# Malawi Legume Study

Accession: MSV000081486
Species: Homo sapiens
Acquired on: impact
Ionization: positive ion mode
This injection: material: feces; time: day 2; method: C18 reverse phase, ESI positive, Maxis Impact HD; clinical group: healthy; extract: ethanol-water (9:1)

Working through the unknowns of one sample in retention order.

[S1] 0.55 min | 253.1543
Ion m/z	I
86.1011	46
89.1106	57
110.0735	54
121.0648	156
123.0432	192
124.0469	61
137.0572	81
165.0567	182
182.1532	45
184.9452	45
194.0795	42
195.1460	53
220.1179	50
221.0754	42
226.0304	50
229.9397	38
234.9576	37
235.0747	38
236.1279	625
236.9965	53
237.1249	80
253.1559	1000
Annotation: Likely formula C13H20N2O3 ([M+H]+, ion C13H21N2O3+).
Fragment ions: m/z 253.1559 precursor; m/z 236.1279 C13H18NO3+; m/z 182.1532 C11H20NO+; m/z 123.0432 C7H7O2+; m/z 121.0648 C8H9O+
Candidates for C13H20N2O3 [M+H]+, with the chance of each: N-(4-aminobutyl)-3-(3,4-dihydroxyphenyl)propanimidic acid, NCCCCNC(=O)CCc1ccc(O)c(O)c1, p=0.21; N-(4-aminobutyl)-3,5-dimethoxybenzamide, COc1cc(OC)cc(C(=O)NCCCCN)c1, p=0.05; NCCCCNC(=O)CCc1cc(O)cc(O)c1 (in silico), p=0.03; other, p=0.71

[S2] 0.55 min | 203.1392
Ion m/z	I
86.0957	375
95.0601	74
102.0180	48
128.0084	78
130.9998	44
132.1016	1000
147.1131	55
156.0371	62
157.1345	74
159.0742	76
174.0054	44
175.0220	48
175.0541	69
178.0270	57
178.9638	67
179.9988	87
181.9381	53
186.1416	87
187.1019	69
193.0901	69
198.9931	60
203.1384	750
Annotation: Tentatively Ala-Leu, CC(C)CC(NC(=O)C(C)N)C(=O)O or a related isomer (C9H18N2O3, [M+H]+). Class: Carboxylic acids and derivatives.
Fragment ions: m/z 203.1384 precursor; m/z 147.1131 C6H15N2O2+; m/z 132.1016 C6H14NO2+; m/z 102.0180 C3H4NO3+; m/z 95.0601 C5H7N2+; m/z 86.0957 C5H12N+
Candidates for C9H18N2O3 [M+H]+, with the chance of each: Ala-Leu, CC(C)CC(NC(=O)C(C)N)C(=O)O, p=0.33; Ala-Ile, CCC(C)C(NC(=O)C(C)N)C(=O)O, p=0.19; other, p=0.48

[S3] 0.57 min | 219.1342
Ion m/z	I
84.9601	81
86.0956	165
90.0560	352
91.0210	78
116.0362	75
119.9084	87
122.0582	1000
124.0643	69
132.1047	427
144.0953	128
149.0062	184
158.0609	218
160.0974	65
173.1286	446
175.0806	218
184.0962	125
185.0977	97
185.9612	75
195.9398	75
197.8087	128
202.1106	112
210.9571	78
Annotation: Neutral losses: H2O + NH3 to 184.0962, CH2O2 to 173.1286. Low-mass fragments fit 173.1286 C8H17N2O2+, 160.0974 C7H14NO3+.

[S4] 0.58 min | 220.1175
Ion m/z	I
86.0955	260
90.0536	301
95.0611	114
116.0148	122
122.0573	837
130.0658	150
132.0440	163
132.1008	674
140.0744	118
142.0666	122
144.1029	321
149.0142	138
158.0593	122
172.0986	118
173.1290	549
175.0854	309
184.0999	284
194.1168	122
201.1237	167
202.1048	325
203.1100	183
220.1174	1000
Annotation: The ion is C9H18NO5+.

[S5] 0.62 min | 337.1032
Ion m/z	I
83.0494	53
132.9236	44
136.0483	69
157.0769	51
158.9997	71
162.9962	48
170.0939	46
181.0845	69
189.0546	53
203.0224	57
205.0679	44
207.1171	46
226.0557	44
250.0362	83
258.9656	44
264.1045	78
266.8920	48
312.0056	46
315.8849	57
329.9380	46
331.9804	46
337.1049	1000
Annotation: Best ion formula, uncertain: C18H18NaO5+. This ion alone may not settle the call.

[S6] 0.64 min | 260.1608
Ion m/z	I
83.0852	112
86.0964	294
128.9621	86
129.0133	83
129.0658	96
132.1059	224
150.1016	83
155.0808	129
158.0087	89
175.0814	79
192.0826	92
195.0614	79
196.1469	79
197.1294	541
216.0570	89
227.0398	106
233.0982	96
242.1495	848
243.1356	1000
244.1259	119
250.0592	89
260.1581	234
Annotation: The ion is C11H22N3O4+. This scan alone may not settle the call.

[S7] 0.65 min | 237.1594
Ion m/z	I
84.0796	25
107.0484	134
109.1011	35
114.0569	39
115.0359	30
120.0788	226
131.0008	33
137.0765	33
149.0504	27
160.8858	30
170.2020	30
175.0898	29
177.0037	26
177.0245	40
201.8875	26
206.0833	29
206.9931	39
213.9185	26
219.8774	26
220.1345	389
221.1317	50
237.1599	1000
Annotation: Best ion formula, uncertain: C13H21N2O2+.

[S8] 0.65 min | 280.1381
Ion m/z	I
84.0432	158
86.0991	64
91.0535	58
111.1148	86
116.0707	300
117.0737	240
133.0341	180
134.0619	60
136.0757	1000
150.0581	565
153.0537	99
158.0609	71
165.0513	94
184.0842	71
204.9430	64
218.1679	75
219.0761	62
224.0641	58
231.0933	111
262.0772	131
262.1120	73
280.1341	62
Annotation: Low-mass fragments fit 136.0757 C8H10NO+, 116.0707 C5H10NO2+. Possible markers: 136.0757 (tyrosine immonium).

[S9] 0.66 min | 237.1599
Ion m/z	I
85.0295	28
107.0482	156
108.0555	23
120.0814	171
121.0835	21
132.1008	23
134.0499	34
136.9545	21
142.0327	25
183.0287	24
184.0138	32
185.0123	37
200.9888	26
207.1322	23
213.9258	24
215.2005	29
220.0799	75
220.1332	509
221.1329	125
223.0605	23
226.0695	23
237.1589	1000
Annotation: Best ion formula, uncertain: C13H21N2O2+.
Fragment ions: m/z 237.1589 precursor; m/z 220.1332 C13H18NO2+; m/z 120.0814 C8H10N+; m/z 107.0482 C7H7O+

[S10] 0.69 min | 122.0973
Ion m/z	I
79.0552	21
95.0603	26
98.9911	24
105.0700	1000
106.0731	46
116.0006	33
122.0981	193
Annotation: Neutral losses: NH3 to 105.0700. Low-mass fragments fit 105.0700 C8H9+.

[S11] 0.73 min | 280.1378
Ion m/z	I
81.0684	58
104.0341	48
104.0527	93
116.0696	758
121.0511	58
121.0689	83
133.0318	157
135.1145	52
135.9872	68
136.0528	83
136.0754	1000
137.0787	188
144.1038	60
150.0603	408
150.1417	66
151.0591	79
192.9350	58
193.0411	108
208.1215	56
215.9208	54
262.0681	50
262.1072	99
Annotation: Low-mass fragments fit 136.0754 C8H10NO+. Possible markers: 136.0754 (tyrosine immonium).

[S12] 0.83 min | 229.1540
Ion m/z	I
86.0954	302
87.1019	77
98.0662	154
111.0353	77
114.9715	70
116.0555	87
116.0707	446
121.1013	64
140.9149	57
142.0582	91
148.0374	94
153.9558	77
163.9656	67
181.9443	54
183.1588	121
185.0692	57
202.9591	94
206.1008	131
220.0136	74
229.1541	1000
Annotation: Likely formula C11H20N2O3 ([M+H]+, ion C11H21N2O3+).

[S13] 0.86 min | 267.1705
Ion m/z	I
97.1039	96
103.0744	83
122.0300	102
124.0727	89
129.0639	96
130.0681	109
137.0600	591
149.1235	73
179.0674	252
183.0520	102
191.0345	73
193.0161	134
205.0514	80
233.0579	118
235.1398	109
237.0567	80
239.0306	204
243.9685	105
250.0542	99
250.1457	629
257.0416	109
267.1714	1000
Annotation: Best ion formula, uncertain: C14H23N2O3+. This scan alone may not settle the call.

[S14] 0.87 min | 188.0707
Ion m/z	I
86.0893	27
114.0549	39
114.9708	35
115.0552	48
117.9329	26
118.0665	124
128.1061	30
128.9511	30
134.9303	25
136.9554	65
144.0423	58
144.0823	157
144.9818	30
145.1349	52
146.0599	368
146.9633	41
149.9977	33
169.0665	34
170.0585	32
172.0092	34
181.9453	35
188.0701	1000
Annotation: The ion is C11H10NO2+.

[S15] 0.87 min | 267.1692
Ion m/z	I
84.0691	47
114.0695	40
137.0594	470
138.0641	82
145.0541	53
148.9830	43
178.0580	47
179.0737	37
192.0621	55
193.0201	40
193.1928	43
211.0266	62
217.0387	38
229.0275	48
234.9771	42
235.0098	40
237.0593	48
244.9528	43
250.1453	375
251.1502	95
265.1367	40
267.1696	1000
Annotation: Best ion formula, uncertain: C14H23N2O3+. This scan alone may not settle the call.

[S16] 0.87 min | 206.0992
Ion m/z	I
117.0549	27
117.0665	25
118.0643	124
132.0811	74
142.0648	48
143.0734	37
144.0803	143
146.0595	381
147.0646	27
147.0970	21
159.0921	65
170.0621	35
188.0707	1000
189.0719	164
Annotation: Low-mass fragments fit 144.0803 C10H10N+, 132.0811 C9H10N+.

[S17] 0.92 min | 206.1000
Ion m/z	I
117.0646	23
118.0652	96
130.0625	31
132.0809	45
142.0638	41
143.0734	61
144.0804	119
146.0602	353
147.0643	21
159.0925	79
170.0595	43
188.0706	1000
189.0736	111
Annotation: Low-mass fragments fit 144.0804 C10H10N+, 118.0652 C8H8N+.

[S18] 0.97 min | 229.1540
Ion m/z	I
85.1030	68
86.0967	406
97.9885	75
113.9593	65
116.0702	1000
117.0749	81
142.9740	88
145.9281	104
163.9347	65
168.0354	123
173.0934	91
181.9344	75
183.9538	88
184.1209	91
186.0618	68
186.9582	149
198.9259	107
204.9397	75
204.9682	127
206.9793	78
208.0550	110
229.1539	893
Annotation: Likely formula C11H20N2O3 ([M+H]+, ion C11H21N2O3+). Class: Carboxylic acids and derivatives.
Fragment ions: m/z 229.1539 precursor; m/z 116.0702 C5H10NO2+; m/z 86.0967 C5H12N+

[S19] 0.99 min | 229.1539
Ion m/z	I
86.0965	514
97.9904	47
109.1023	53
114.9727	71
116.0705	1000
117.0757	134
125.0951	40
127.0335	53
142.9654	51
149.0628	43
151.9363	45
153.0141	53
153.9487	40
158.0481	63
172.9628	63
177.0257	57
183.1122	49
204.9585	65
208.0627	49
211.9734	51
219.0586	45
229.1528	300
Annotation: Likely formula C11H20N2O3 ([M+H]+, ion C11H21N2O3+).
Fragment ions: m/z 229.1528 precursor; m/z 183.1122 C9H15N2O2+; m/z 125.0951 C8H13O+; m/z 116.0705 C5H10NO2+; m/z 86.0965 C5H12N+
Candidates for C11H20N2O3 [M+H]+, with the chance of each: H-Ile-Pro-OH, CCC(C)C(N)C(=O)N1CCCC1C(=O)O, p=0.21; Leucylproline, CC(C)CC(N)C(=O)N1CCCC1C(=O)O, p=0.11; other, p=0.68

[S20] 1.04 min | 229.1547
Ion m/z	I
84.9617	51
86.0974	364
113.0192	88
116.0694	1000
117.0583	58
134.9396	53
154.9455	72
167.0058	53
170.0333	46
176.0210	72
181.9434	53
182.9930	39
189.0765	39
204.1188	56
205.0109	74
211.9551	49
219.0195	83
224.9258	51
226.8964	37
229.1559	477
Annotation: The ion is C11H21N2O3+. This scan alone may not settle the call.

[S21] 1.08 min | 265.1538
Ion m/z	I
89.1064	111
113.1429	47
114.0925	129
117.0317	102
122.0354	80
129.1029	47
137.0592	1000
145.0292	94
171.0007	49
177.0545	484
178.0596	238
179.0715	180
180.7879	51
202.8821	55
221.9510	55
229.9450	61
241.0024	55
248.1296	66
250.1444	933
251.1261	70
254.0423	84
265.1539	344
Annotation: Tentatively Feruloylputrescine, COc1cc(C=CC(=O)NCCCCN)ccc1O or a related isomer (C14H20N2O3, [M+H]+). This scan alone may not settle the call.
Fragment ions: m/z 265.1539 precursor; m/z 177.0545 C10H9O3+; m/z 145.0292 C9H5O2+; m/z 137.0592 C8H9O2+; m/z 129.1029 C6H13N2O+; m/z 89.1064 C4H13N2+
Candidates for C14H20N2O3 [M+H]+, with the chance of each: Feruloylputrescine, COc1cc(C=CC(=O)NCCCCN)ccc1O, p=0.40; COc1ccc(C=CC(=O)NCCCCN)cc1O, p=0.17; other, p=0.43

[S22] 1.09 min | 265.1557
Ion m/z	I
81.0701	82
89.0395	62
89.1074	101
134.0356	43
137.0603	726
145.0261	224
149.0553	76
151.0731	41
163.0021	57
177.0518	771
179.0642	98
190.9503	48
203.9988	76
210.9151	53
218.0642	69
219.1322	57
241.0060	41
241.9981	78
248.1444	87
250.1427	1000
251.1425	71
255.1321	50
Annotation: Low-mass fragments fit 137.0603 C8H9O2+, 89.1074 C4H13N2+, 81.0701 C6H9+.
